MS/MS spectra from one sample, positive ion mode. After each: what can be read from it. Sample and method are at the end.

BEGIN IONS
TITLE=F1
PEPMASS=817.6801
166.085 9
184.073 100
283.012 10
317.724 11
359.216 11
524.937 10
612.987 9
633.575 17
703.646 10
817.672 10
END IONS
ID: Probably PC O-38:2, C46H90NO7P, as [M+NH4]+. It comes off at 6.3 min.

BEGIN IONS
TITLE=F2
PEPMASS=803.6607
45.962 9
150.972 9
174.019 9
184.074 100
185.078 9
230.917 11
266.189 9 C12H29NO3P+
361.273 12 C23H37O3+
464.106 10
557.927 9
END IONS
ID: Tentatively the lipid SM 40:0;O4 (C45H93N2O8P, [M+H-H2O]+). A better scan would help confirm this. It comes off at 6.5 min.

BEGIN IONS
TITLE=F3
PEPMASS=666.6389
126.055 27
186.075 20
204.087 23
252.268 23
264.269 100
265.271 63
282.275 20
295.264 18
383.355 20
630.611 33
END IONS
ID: Tentatively the lipid Cer 42:1;O3 (C42H83NO4, [M+H]+). Some main peaks are unassigned, so the spectrum may be mixed. It comes off at 8.7 min.

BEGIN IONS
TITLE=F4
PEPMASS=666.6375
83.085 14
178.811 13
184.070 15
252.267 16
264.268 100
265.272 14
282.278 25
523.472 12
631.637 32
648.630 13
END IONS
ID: Ion formula probably C42H84NO4+. It comes off at 9.0 min.

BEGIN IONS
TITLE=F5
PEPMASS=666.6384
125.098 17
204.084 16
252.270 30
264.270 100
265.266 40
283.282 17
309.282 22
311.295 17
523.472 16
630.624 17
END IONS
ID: Probably Cer 42:1;O3, C42H83NO4, as [M+H]+. It comes off at 9.2 min.

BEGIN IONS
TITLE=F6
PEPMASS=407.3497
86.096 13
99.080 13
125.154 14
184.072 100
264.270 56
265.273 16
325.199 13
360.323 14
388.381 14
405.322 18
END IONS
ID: Low-mass fragments fit 86.096 C5H12N+. It comes off at 9.7 min.

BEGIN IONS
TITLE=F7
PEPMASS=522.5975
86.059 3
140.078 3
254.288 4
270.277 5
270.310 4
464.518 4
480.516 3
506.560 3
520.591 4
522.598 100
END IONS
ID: Ion formula probably C36H76N+. It comes off at 9.7 min.

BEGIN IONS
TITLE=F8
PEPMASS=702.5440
135.086 16
184.074 48
265.252 31 C18H33O+
313.275 20 C19H37O3+
339.290 100 C21H39O3+
340.288 33
563.529 28
606.548 17 C38H72NO4+
607.555 21
700.644 24
END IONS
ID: Ion formula probably C39H77NO7P+. Class: Glycerophospholipids. It comes off at 10.5 min.

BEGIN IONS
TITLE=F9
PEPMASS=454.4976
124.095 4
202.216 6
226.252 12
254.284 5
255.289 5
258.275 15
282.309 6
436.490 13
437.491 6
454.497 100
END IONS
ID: Ion formula probably C30H64NO+. It comes off at 10.9 min.

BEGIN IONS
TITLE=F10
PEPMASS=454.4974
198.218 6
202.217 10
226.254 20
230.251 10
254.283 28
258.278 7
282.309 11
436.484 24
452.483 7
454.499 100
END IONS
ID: Ion formula C30H64NO+; adduct and structure open. A better scan would help confirm this. It comes off at 11.5 min.

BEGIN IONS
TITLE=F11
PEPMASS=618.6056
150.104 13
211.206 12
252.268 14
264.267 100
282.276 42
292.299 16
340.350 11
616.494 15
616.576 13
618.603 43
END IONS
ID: No confident match or formula. It comes off at 11.5 min.

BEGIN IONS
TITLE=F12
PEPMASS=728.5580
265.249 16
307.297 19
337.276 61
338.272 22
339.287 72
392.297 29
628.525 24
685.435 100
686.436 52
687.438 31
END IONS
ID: Ion formula probably C41H79NO7P+. It comes off at 11.8 min.

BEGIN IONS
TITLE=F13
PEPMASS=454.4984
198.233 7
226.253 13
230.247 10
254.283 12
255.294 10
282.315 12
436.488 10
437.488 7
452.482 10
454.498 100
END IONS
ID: Ion formula probably C30H64NO+. It comes off at 12.5 min.

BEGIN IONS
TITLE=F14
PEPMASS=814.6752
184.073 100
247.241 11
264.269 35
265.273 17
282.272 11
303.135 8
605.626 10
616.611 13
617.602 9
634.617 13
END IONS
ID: Unassigned. It comes off at 12.6 min.

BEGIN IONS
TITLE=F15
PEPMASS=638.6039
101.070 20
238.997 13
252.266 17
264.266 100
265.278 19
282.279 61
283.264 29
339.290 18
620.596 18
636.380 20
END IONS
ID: Neutral losses: H2O to 620.596. It comes off at 13.0 min.

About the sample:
Sample origin: Homo sapiens sputum microbiota with fermented food microbes
MS platform: maXis
Study design: Co-cultures of cystic fibrosis sputum samples with fermented food samples were grown in the WinCF system. Designs include fermented foods alone, sputum alone, sputum with food, and fermented foods at varying pH.
Material: cystic fibrosis sputum
Treatment: co-culture with fermented food FF13
Project: CF Sputum vs. Food
Keywords: sputum
MassIVE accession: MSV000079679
